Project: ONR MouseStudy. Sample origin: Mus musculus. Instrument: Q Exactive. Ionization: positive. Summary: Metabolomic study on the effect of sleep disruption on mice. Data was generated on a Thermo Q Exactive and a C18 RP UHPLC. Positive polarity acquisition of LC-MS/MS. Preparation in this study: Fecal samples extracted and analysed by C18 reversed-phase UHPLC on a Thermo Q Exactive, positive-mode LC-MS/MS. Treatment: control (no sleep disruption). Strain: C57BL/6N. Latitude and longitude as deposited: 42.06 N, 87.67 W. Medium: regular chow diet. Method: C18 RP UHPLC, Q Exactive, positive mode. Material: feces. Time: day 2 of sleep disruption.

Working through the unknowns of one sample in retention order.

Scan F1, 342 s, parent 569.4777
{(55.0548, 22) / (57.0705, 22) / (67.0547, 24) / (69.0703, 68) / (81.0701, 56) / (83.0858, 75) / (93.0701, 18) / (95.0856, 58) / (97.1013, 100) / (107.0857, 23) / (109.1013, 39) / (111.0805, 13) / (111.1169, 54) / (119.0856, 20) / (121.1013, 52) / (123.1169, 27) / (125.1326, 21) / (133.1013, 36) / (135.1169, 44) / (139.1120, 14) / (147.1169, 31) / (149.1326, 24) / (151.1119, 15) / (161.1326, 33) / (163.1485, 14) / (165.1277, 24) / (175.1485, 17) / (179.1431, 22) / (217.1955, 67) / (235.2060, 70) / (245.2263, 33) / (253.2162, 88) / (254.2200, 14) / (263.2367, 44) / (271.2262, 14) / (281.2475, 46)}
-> Best ion formula, uncertain: C34H65O6+. Estimated probability 0.85.
Peaks:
- 55.0548 C4H7+
- 57.0705 C4H9+
- 67.0547 C5H7+
- 69.0703 C5H9+
- 81.0701 C6H9+
- 83.0858 C6H11+
- 93.0701 C7H9+
- 95.0856 C7H11+
- 97.1013 C7H13+
- 107.0857 C8H11+
- 109.1013 C8H13+
- 111.0805 C7H11O+
- 111.1169 C8H15+
- 119.0856 C9H11+
- 123.1169 C9H15+
- 125.1326 C9H17+
- 133.1013 C10H13+
- 135.1169 C10H15+
- 139.1120 C9H15O+
- 147.1169 C11H15+
- 149.1326 C11H17+
- 151.1119 C10H15O+
- 161.1326 C12H17+
- 163.1485 C12H19+
- 165.1277 C11H17O+
- 175.1485 C13H19+
- 179.1431 C12H19O+
- 217.1955 C16H25+
- 235.2060 C16H27O+
- 245.2263 C18H29+
- 253.2162 C16H29O2+
- 263.2367 C18H31O+
- 271.2262 C16H31O3+
- 281.2475 C18H33O2+

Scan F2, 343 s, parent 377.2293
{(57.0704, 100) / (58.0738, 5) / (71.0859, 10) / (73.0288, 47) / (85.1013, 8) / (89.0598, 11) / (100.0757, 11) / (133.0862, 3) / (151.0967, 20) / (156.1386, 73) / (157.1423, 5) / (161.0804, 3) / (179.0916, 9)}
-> Best ion formula, uncertain: C22H33O5+. The call may need more than this one scan. Estimated probability 0.56.
Peaks:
- 57.0704 C4H9+
- 71.0859 C5H11+
- 73.0288 C3H5O2+
- 85.1013 C6H13+
- 151.0967 C6H15O4+
- 179.0916 C7H15O5+

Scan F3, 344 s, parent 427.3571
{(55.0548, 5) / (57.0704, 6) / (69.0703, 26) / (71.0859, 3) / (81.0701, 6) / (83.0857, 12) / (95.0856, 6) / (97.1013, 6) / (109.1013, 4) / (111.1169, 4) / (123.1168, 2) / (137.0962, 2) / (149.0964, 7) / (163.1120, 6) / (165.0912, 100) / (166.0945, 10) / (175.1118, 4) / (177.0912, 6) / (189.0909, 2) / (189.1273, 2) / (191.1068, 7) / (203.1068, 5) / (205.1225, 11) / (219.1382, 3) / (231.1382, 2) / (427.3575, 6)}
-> Ion C29H47O2+, likely [M+H]+ of C29H46O2; structure open. Likely class: Prenol lipids. Estimated probability 0.84.
Chance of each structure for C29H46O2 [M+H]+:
- CC(C)=CCCC(C)=CCCC(C)CCCC1(C)CCc2c(C)c(O)c(C)c(C)c2O1 (0.49)
- something else (0.51)
Peaks:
- 55.0548 C4H7+
- 57.0704 C4H9+
- 69.0703 C5H9+
- 81.0701 C6H9+
- 83.0857 C6H11+
- 95.0856 C7H11+
- 97.1013 C7H13+
- 109.1013 C8H13+
- 111.1169 C8H15+
- 149.0964 C10H13O+
- 163.1120 C11H15O+
- 165.0912 C10H13O2+
- 177.0912 C11H13O2+
- 191.1068 C12H15O2+
- 203.1068 C13H15O2+
- 205.1225 C13H17O2+
- 427.3575 C29H47O2+ (precursor)

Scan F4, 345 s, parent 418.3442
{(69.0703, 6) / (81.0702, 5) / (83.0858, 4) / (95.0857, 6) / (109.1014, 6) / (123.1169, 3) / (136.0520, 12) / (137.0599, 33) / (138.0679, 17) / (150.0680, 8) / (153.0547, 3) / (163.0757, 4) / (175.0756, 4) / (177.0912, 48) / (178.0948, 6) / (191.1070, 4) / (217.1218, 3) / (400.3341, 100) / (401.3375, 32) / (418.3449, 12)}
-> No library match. Formula candidates: C25H44N3O2+ (93% of fragment height). The first would be C25H43N3O2 as [M+H]+. Assuming C25H44N3O2+: main product ions: 400.3341 C25H42N3O+, 177.0912 C11H13O2+, 163.0757 C10H11O2+, 137.0599 C8H9O2+, 109.1014 C8H13+, 95.0857 C7H11+, 81.0702 C6H9+, 69.0703 C5H9+. Precursor loses H2O to 400.3341.

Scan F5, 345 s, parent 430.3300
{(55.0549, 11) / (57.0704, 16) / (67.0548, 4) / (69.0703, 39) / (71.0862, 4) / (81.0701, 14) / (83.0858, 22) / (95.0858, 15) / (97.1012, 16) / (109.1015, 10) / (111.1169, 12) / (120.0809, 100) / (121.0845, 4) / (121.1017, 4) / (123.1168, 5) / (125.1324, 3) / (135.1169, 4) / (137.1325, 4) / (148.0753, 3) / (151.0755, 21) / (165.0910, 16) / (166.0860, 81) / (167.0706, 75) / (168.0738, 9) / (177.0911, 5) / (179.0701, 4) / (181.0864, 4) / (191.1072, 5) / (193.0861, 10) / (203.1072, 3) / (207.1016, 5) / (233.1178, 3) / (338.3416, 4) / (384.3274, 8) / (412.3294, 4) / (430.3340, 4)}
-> A weak lead: FA 18:1 amide of phenylalanine, C27H43NO3, [M+H]+. Estimated probability 0.50.
Peaks:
- 55.0549 C4H7+
- 57.0704 C4H9+
- 69.0703 C5H9+
- 81.0701 C6H9+
- 83.0858 C6H11+
- 95.0858 C7H11+
- 97.1012 C7H13+
- 109.1015 C8H13+
- 111.1169 C8H15+
- 120.0809 C8H10N+
- 123.1168 C9H15+
- 135.1169 C10H15+
- 137.1325 C10H17+
- 151.0755 C9H11O2+
- 165.0910 C10H13O2+
- 166.0860 C9H12NO2+
- 167.0706 C9H11O3+
- 177.0911 C11H13O2+
- 179.0701 C10H11O3+
- 191.1072 C12H15O2+
- 193.0861 C11H13O3+
- 207.1016 C12H15O3+
- 384.3274 C26H42NO+ (CH2O2 lost)
- 430.3340 C27H44NO3+ (precursor)

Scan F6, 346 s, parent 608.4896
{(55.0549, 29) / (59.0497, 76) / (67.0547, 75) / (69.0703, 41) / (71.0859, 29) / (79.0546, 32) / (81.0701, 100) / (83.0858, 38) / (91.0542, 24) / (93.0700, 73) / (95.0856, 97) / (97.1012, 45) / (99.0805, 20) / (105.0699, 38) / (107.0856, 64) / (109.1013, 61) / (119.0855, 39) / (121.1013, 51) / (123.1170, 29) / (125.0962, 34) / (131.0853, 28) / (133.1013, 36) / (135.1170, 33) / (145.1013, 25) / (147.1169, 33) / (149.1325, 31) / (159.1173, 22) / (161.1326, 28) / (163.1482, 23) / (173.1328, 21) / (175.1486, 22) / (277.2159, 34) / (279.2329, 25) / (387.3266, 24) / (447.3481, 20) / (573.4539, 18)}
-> Ion C36H66NO6+, likely [M+NH4]+ of C36H62O6; structure open. Another ion of the same compound would help confirm this. Estimated probability 0.71.
Peaks:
- 55.0549 C4H7+
- 59.0497 C3H7O+
- 67.0547 C5H7+
- 69.0703 C5H9+
- 71.0859 C5H11+
- 79.0546 C6H7+
- 81.0701 C6H9+
- 83.0858 C6H11+
- 91.0542 C7H7+
- 93.0700 C7H9+
- 95.0856 C7H11+
- 97.1012 C7H13+
- 99.0805 C6H11O+
- 105.0699 C8H9+
- 107.0856 C8H11+
- 109.1013 C8H13+
- 119.0855 C9H11+
- 123.1170 C9H15+
- 125.0962 C8H13O+
- 131.0853 C10H11+
- 133.1013 C10H13+
- 135.1170 C10H15+
- 145.1013 C11H13+
- 147.1169 C11H15+
- 149.1325 C11H17+
- 159.1173 C12H15+
- 161.1326 C12H17+
- 163.1482 C12H19+
- 173.1328 C13H17+
- 175.1486 C13H19+
- 277.2159 C18H29O2+
- 279.2329 C18H31O2+
- 387.3266 C26H43O2+
- 447.3481 C28H47O4+
- 573.4539 C36H61O5+ (H2O + NH3 lost)

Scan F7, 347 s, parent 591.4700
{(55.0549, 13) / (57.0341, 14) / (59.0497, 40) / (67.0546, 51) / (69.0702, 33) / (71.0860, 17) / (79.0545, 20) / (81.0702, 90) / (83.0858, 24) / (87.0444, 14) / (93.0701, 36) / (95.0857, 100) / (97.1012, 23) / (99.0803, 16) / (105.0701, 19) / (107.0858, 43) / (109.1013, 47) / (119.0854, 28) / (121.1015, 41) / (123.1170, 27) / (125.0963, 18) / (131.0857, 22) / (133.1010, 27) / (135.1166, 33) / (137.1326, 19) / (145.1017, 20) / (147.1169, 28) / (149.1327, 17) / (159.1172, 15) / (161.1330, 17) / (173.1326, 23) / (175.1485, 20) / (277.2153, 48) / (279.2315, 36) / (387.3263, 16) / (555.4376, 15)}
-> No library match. No confident formula. By mass alone: 173.1326 C13H17+, 161.1330 C12H17+, 159.1172 C12H15+, 149.1327 C11H17+, 147.1169 C11H15+, 145.1017 C11H13+, 137.1326 C10H17+, 135.1166 C10H15+, 133.1010 C10H13+, 131.0857 C10H11+, 123.1170 C9H15+, 119.0854 C9H11+, 109.1013 C8H13+, 107.0858 C8H11+, 105.0701 C8H9+, 97.1012 C7H13+, 95.0857 C7H11+, 93.0701 C7H9+, 87.0444 C4H7O2+, 83.0858 C6H11+, 81.0702 C6H9+, 79.0545 C6H7+, 71.0860 C5H11+, 69.0702 C5H9+, 67.0546 C5H7+, 59.0497 C3H7O+, 57.0341 C3H5O+, 55.0549 C4H7+.

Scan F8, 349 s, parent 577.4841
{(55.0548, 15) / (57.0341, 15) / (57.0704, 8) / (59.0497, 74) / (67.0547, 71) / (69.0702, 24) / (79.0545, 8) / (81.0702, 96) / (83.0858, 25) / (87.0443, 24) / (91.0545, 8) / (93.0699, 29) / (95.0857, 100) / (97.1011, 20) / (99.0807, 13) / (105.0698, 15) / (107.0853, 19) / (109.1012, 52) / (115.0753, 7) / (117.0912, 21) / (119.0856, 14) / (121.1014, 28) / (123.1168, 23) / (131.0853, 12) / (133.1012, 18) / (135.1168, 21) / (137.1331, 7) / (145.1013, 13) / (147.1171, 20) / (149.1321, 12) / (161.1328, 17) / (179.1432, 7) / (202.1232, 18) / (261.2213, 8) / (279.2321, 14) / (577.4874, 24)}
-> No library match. Formula candidates: C36H65O5+ (96% of fragment height). The first would be C36H64O5 as [M+H]+. Assuming C36H65O5+: fragments: 279.2321 C18H31O2+, 261.2213 C18H29O+, 179.1432 C12H19O+, 161.1328 C12H17+, 149.1321 C11H17+, 147.1171 C11H15+, 145.1013 C11H13+, 137.1331 C10H17+, 135.1168 C10H15+, 133.1012 C10H13+, 131.0853 C10H11+, 123.1168 C9H15+, 119.0856 C9H11+, 117.0912 C6H13O2+, 115.0753 C6H11O2+, 109.1012 C8H13+, 107.0853 C8H11+, 105.0698 C8H9+, 99.0807 C6H11O+, 97.1011 C7H13+, 95.0857 C7H11+, 93.0699 C7H9+, 91.0545 C7H7+, 87.0443 C4H7O2+, 83.0858 C6H11+, 81.0702 C6H9+, 79.0545 C6H7+, 69.0702 C5H9+, 67.0547 C5H7+, 59.0497 C3H7O+, 57.0704 C4H9+, 57.0341 C3H5O+, 55.0548 C4H7+.

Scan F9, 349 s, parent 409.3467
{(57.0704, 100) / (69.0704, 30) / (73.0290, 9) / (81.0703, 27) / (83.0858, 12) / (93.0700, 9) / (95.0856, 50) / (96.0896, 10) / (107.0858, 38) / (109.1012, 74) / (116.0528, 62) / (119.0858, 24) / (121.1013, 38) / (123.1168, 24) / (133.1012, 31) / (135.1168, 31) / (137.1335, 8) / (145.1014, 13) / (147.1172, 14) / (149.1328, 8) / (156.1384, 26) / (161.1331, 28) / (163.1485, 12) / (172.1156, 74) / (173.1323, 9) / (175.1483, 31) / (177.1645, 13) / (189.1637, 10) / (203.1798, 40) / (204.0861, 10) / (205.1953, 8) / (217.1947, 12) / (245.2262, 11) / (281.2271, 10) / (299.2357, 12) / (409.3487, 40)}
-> Best ion formula, uncertain: C29H45O+. Estimated probability 0.70.
Peaks:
- 57.0704 C4H9+
- 69.0704 C5H9+
- 81.0703 C6H9+
- 83.0858 C6H11+
- 93.0700 C7H9+
- 95.0856 C7H11+
- 107.0858 C8H11+
- 109.1012 C8H13+
- 119.0858 C9H11+
- 123.1168 C9H15+
- 133.1012 C10H13+
- 135.1168 C10H15+
- 137.1335 C10H17+
- 145.1014 C11H13+
- 147.1172 C11H15+
- 149.1328 C11H17+
- 161.1331 C12H17+
- 163.1485 C12H19+
- 173.1323 C13H17+
- 175.1483 C13H19+
- 177.1645 C13H21+
- 189.1637 C14H21+
- 203.1798 C15H23+
- 205.1953 C15H25+
- 217.1947 C16H25+
- 245.2262 C18H29+
- 281.2271 C21H29+
- 299.2357 C21H31O+
- 409.3487 C29H45O+ (precursor)

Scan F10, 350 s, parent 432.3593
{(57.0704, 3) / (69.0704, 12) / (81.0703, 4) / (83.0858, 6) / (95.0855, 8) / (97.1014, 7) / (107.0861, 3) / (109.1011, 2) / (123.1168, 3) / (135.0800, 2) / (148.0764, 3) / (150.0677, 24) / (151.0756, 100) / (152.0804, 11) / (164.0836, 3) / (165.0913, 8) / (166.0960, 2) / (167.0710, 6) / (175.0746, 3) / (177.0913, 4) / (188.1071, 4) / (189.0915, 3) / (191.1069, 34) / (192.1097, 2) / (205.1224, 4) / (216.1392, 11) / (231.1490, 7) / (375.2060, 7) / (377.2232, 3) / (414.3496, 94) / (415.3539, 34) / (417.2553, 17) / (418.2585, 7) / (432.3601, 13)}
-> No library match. Formula candidates: C26H46N3O2+ (80% of fragment height). The first would be C26H45N3O2 as [M+H]+. Assuming C26H46N3O2+: peaks explained: 414.3496 C26H44N3O+, 231.1490 C14H19N2O+, 216.1392 C14H18NO+, 191.1069 C12H15O2+, 165.0913 C10H13O2+, 151.0756 C9H11O2+, 97.1014 C7H13+, 95.0855 C7H11+, 83.0858 C6H11+, 69.0704 C5H9+. Precursor loses H2O to 414.3496.

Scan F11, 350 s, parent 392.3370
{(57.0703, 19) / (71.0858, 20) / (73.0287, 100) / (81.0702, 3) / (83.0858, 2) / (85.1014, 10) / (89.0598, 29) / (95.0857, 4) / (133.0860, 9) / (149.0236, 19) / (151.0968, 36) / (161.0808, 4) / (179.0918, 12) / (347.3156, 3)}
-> Ion C21H46NO5+, likely [M+NH4]+ of C21H42O5; structure open. Estimated probability 0.78.
Chance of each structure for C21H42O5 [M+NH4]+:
- CCCCCCCCCCCCCCOCCOCCOCCOC=O (in silico) (0.19)
- something else (0.81)
Peaks:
- 57.0703 C4H9+
- 71.0858 C5H11+
- 73.0287 C3H5O2+
- 85.1014 C6H13+
- 151.0968 C6H15O4+
- 179.0918 C7H15O5+

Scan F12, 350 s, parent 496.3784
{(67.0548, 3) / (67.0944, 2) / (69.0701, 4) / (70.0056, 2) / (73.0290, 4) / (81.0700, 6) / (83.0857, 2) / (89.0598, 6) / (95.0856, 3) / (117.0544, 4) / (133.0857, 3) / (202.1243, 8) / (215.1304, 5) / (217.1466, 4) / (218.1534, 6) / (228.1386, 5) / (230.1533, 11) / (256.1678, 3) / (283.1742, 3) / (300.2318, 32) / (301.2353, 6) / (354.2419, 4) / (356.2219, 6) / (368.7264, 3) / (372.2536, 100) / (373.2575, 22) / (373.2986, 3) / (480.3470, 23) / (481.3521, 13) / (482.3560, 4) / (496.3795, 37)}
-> Best ion formula, uncertain: C32H50NO3+. Estimated probability 0.86.
Peaks:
- 81.0700 C6H9+
- 218.1534 C14H20NO+
- 228.1386 C15H18NO+
- 230.1533 C15H20NO+
- 300.2318 C20H30NO+
- 356.2219 C22H30NO3+
- 372.2536 C23H34NO3+
- 480.3470 C31H46NO3+ (CH4 lost)
- 481.3521 C31H47NO3+•
- 496.3795 C32H50NO3+ (precursor)

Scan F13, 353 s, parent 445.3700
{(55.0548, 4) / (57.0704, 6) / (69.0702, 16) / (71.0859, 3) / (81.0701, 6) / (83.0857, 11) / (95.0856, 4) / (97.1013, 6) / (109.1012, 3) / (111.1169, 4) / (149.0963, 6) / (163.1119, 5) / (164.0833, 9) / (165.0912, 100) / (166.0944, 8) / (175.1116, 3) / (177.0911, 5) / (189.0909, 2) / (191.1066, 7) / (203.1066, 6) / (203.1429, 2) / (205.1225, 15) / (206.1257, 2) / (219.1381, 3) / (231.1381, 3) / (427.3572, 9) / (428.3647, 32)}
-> Ion C29H49O3+, likely [M+H]+ of C29H48O3; structure open. Likely class: Prenol lipids. Estimated probability 0.88.
Chance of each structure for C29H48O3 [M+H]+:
- Cc1c(C)c2c(c(C)c1O)CC(=O)C(C)(CCCC(C)CCCC(C)CCCC(C)C)O2 (0.17)
- Cc1c(C)c2c(c(C)c1O)CCC(C)(CCCC(C)CCCC(C)CCCC1(C)CO1)O2 (in silico) (0.06)
- something else (0.77)
Peaks:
- 55.0548 C4H7+
- 57.0704 C4H9+
- 69.0702 C5H9+
- 81.0701 C6H9+
- 83.0857 C6H11+
- 95.0856 C7H11+
- 97.1013 C7H13+
- 149.0963 C10H13O+
- 163.1119 C11H15O+
- 165.0912 C10H13O2+
- 177.0911 C11H13O2+
- 191.1066 C12H15O2+
- 203.1066 C13H15O2+
- 205.1225 C13H17O2+
- 427.3572 C29H47O2+ (H2O lost)
- 428.3647 C29H48O2+•

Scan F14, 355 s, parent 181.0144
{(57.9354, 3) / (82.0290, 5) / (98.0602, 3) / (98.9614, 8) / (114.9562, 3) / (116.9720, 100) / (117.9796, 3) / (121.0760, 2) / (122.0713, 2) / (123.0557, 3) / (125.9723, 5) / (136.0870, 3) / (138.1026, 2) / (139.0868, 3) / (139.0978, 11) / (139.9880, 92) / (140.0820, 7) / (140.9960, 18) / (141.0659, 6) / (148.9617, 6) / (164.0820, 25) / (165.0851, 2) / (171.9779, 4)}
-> Probably not a sample metabolite as such: nickel adduct ion, NiC6H9N3+. Estimated probability 0.54.

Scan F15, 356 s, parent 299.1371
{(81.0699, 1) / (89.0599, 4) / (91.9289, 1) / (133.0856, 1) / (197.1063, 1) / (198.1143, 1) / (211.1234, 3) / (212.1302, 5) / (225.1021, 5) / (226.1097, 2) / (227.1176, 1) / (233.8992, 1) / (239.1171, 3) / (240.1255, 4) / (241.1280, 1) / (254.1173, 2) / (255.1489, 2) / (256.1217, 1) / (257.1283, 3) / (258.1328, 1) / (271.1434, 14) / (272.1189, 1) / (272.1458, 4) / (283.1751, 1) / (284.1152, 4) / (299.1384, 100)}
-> Ion C17H19N2O3+, likely [M+H]+ of C17H18N2O3; structure open. This scan alone may not settle the call. Estimated probability 0.77.
Peaks:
- 197.1063 C13H13N2+
- 211.1234 C14H15N2+ (C3H4O3 lost)
- 212.1302 C14H16N2+•
- 225.1021 C14H13N2O+ (C3H6O2 lost)
- 226.1097 C14H14N2O+•
- 227.1176 C14H15N2O+ (C3H4O2 lost)
- 239.1171 C15H15N2O+ (C2H4O2 lost)
- 240.1255 C15H16N2O+•
- 254.1173 C16H16NO2+ (CH3NO lost)
- 255.1489 C16H19N2O+ (CO2 lost)
- 257.1283 C15H17N2O2+ (C2H2O lost)
- 271.1434 C16H19N2O2+ (CO lost)
- 284.1152 C16H16N2O3+•
- 299.1384 C17H19N2O3+ (precursor)

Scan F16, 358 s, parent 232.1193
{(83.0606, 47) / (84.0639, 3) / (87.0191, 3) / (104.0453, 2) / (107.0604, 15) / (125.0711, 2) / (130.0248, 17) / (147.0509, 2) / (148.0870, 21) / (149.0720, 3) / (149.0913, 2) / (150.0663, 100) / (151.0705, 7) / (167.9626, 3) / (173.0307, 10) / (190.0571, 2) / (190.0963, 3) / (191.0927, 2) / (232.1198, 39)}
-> Ion C11H14N5O+, likely [M+H]+ of C11H13N5O; structure open. Estimated probability 0.84.
Peaks:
- 83.0606 C4H7N2+
- 107.0604 C6H7N2+
- 148.0870 C8H10N3+ (C3H4N2O lost)
- 150.0663 C7H8N3O+ (C4H6N2 lost)
- 232.1198 C11H14N5O+ (precursor)
